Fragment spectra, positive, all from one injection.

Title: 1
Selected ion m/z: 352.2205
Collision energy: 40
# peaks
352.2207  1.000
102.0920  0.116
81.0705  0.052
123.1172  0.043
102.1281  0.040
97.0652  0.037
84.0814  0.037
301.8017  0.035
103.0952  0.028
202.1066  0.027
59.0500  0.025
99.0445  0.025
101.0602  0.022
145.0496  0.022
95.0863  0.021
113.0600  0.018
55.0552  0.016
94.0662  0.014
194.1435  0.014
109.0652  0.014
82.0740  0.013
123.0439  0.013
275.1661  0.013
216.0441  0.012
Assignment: By mass alone: 123.1172 C9H15+, 113.0600 C6H9O2+, 109.0652 C7H9O+, 102.1281 C6H16N+, 102.0920 C5H12NO+, 101.0602 C5H9O2+, 99.0445 C5H7O2+, 97.0652 C6H9O+, 95.0863 C7H11+, 94.0662 C6H8N+, 84.0814 C5H10N+, 81.0705 C6H9+, 59.0500 C3H7O+. Commonly read as 84.0814 (lysine or pipecolate immonium), though other structures fit. Ranked ion formulas (unconfirmed): C16H31N3NaO4+ (74% of fragment height). Retention time: 28 s.

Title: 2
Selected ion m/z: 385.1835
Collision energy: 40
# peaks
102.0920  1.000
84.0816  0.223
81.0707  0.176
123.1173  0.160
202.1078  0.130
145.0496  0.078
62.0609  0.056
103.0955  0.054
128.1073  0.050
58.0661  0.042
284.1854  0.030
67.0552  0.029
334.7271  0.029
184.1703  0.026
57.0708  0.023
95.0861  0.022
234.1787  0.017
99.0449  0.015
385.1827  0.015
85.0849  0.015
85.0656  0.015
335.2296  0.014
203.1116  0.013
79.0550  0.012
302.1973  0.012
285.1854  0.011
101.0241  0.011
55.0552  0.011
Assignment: By mass alone: 123.1173 C9H15+, 102.0920 C5H12NO+, 84.0816 C5H10N+, 81.0707 C6H9+. Commonly read as 84.0816 (lysine or pipecolate immonium), though other structures fit. The spectrum may be mixed. Retention time: 30 s.

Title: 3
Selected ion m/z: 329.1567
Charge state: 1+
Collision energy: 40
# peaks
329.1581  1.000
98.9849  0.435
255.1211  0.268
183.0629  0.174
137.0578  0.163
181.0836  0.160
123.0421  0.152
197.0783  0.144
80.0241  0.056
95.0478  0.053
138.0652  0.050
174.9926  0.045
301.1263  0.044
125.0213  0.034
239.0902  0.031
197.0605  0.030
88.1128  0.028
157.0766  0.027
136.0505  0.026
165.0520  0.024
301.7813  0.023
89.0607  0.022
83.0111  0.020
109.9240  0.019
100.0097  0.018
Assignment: C14H26NaO7+; most likely C14H26O7 as [M+Na]+. No structure assigned. This scan alone may not settle the call. Retention time: 28 s.
Peaks: 83.0111 = C2H4NaO2+; 89.0607 = C4H9O2+; 95.0478 = C4H8NaO+; 123.0421 = C5H8NaO2+; 125.0213 = C4H6NaO3+; 137.0578 = C6H10NaO2+; 239.0902 = C10H16NaO5+; 255.1211 = C11H20NaO5+; 329.1581 = C14H26NaO7+ (precursor)

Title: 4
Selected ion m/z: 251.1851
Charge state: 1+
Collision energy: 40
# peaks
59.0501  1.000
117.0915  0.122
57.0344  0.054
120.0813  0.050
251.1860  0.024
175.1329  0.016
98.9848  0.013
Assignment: [M+H]+ of C12H26O5; best candidate, uncertain: Tetrapropylene glycol, CC(O)COC(C)COC(C)COC(C)CO. Class: Organooxygen compounds. Retention time: 28 s.
Chance of each structure for C12H26O5 [M+H]+: Tetrapropylene glycol, CC(O)COC(C)COC(C)COC(C)CO, p=0.53; CC(O)COCC(C)OC(C)COCC(C)O, p=0.07; 1-[2-[2-(2-hydroxypropoxy)propoxy]propoxy]propan-2-ol, CC(O)COCC(C)OCC(C)OCC(C)O, p=0.06; 3-[3-[3-(3-hydroxypropoxy)propoxy]propoxy]propan-1-ol, OCCCOCCCOCCCOCCCO, p=0.04; not listed, p=0.30
Peaks: 57.0344 = C3H5O+; 59.0501 = C3H7O+; 117.0915 = C6H13O2+; 251.1860 = C12H27O5+ (precursor)

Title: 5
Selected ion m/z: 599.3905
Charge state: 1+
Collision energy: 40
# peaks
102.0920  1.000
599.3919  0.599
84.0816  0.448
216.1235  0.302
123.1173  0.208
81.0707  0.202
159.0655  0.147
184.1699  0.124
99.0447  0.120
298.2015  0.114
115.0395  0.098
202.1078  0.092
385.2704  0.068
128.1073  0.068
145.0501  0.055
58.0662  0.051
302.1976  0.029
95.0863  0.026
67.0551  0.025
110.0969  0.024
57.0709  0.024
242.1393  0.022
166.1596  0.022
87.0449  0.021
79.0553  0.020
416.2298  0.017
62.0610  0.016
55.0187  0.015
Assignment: By mass alone: 128.1073 C7H14NO+, 123.1173 C9H15+, 115.0395 C5H7O3+, 102.0920 C5H12NO+, 99.0447 C5H7O2+, 84.0816 C5H10N+, 81.0707 C6H9+. Commonly read as 84.0816 (lysine or pipecolate immonium), though other structures fit. Retention time: 27 s.

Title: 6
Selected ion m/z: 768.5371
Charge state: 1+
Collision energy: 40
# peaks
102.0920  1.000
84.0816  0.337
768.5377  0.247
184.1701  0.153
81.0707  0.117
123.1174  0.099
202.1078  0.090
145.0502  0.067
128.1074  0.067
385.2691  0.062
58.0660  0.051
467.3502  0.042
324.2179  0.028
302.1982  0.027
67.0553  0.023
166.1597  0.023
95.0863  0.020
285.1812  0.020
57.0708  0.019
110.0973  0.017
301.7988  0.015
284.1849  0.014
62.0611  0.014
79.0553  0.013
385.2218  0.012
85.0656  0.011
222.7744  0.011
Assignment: By mass alone: 145.0502 C6H9O4+, 128.1074 C7H14NO+, 123.1174 C9H15+, 102.0920 C5H12NO+, 84.0816 C5H10N+, 81.0707 C6H9+, 58.0660 C3H8N+. Commonly read as 84.0816 (lysine or pipecolate immonium), though other structures fit. Retention time: 29 s.

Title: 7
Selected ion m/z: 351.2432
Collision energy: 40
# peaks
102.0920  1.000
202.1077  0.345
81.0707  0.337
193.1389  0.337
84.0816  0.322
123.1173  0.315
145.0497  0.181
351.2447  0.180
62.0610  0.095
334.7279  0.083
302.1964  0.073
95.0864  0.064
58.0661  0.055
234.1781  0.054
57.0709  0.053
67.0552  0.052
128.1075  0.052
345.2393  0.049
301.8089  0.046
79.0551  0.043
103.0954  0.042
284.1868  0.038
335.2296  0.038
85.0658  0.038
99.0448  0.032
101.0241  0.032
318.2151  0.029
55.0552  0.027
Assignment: By mass alone: 128.1075 C7H14NO+, 123.1173 C9H15+, 102.0920 C5H12NO+, 95.0864 C7H11+, 84.0816 C5H10N+, 81.0707 C6H9+. Commonly read as 84.0816 (lysine or pipecolate immonium), though other structures fit. Retention time: 29 s.

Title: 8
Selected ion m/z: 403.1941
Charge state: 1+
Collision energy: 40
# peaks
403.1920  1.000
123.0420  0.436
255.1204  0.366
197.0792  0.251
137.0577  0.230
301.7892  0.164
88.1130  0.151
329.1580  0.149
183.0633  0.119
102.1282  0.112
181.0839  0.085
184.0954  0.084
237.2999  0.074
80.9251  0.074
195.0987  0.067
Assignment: By mass alone: 102.1282 C6H16N+, 88.1130 C5H14N+. Retention time: 30 s.

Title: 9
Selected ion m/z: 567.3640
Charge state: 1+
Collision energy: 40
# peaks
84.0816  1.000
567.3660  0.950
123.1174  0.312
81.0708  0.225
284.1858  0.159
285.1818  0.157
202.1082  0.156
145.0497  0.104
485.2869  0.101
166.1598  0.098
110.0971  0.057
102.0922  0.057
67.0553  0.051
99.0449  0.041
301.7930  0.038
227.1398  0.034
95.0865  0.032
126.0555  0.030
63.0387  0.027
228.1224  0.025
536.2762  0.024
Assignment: By mass alone: 166.1598 C11H20N+, 123.1174 C9H15+, 110.0971 C7H12N+, 102.0922 C5H12NO+, 84.0816 C5H10N+, 81.0708 C6H9+. Commonly read as 84.0816 (lysine or pipecolate immonium), though other structures fit. Retention time: 29 s.

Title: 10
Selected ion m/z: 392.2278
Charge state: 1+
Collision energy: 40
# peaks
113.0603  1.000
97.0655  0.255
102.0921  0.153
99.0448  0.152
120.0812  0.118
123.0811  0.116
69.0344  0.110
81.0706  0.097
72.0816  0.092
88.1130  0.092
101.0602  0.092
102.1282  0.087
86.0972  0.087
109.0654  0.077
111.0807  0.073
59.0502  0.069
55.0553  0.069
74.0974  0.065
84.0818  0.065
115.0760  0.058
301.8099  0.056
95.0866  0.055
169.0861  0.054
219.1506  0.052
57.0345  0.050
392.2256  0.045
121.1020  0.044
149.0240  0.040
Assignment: Ion formula probably C18H34NO8+. Retention time: 31 s.
Chance of each structure for C18H30O8 [M+NH4]+: C=C(C)C(=O)OCCOCCOCCOCCOCCOC(=O)C(=C)C, p=0.24; not listed, p=0.76
Peaks: 55.0553 = C4H7+; 57.0345 = C3H5O+; 59.0502 = C3H7O+; 69.0344 = C4H5O+; 81.0706 = C6H9+; 95.0866 = C7H11+; 97.0655 = C6H9O+; 99.0448 = C5H7O2+; 101.0602 = C5H9O2+; 109.0654 = C7H9O+; 111.0807 = C7H11O+; 113.0603 = C6H9O2+; 115.0760 = C6H11O2+; 121.1020 = C9H13+; 123.0811 = C8H11O+; 149.0240 = C8H5O3+; 169.0861 = C9H13O3+; 392.2256 = C18H34NO8+ (precursor)

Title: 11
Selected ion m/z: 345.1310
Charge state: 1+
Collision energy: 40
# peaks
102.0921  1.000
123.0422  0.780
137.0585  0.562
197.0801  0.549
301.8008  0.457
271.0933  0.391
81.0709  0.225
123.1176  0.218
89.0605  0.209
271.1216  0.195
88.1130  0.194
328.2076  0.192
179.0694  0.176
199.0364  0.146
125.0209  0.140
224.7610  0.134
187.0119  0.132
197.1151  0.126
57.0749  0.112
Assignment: By mass alone: 123.1176 C9H15+, 102.0921 C5H12NO+, 89.0605 C4H9O2+, 88.1130 C5H14N+. Commonly read as 89.0605 (polyethylene glycol unit), though other structures fit. Retention time: 29 s.

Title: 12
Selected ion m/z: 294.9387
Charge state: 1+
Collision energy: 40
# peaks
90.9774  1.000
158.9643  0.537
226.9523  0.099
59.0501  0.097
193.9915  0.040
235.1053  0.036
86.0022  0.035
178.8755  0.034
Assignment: Reads as inorganic or metal-containing ion. Retention time: 26 s.

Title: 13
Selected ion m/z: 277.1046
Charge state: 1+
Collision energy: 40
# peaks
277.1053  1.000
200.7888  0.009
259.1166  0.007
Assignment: The ion is C10H22KO6+. This ion alone may not settle the call. Retention time: 26 s.

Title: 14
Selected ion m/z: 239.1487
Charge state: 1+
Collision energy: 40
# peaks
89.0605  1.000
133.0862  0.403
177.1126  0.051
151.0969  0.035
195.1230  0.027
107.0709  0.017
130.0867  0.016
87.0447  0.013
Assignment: [M+H]+ of C10H22O6, probably pentaethylene glycol, OCCOCCOCCOCCOCCO. Class: Organooxygen compounds. Retention time: 28 s.
Chance of each structure for C10H22O6 [M+H]+: pentaethylene glycol, OCCOCCOCCOCCOCCO, p=0.90; not listed, p=0.10
Peaks: 89.0605 = C4H9O2+ (piece *CCOCCO); 133.0862 = C6H13O3+ (piece *CCOCCOCCO); 177.1126 = C8H17O4+ (piece *CCOCCOCCOCCO)

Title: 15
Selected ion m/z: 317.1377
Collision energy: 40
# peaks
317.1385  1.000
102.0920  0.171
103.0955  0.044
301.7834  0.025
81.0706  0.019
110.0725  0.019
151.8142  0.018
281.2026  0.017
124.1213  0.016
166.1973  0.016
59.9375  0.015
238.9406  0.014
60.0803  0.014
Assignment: By mass alone: 102.0920 C5H12NO+, 81.0706 C6H9+. Retention time: 26 s.

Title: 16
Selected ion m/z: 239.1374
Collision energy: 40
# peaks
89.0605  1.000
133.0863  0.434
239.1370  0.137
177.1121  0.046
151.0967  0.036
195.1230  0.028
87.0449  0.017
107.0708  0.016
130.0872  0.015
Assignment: By mass alone: 133.0863 C6H13O3+, 89.0605 C4H9O2+. Commonly read as 133.0863 (polyethylene glycol unit), 89.0605 (polyethylene glycol unit), though other structures fit. The spectrum may be mixed. Retention time: 28 s.

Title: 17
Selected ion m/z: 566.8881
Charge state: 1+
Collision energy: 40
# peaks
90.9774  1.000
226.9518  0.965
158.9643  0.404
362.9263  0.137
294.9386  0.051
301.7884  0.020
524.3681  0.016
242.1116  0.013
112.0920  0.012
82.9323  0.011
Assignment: Reads as inorganic or metal-containing ion. Retention time: 26 s.

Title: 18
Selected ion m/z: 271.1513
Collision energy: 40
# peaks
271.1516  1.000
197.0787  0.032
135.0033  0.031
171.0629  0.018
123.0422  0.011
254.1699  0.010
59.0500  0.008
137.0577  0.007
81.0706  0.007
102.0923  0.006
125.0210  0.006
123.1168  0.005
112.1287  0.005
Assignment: By mass alone: 102.0923 C5H12NO+, 81.0706 C6H9+, 59.0500 C3H7O+. Retention time: 28 s.

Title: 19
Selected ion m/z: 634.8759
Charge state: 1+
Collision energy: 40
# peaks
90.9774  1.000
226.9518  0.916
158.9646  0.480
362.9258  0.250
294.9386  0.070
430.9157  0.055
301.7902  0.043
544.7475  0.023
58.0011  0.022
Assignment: Reads as inorganic or metal-containing ion. Retention time: 26 s.

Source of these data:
Organism or sample type: Homo sapiens
Instrument: Thermo Q Exactive HF hybrid Orbitrap
Time: 4 days
Treatment: mock infection (DMEM only)
Strain: A549
Material: A549 cells
Study: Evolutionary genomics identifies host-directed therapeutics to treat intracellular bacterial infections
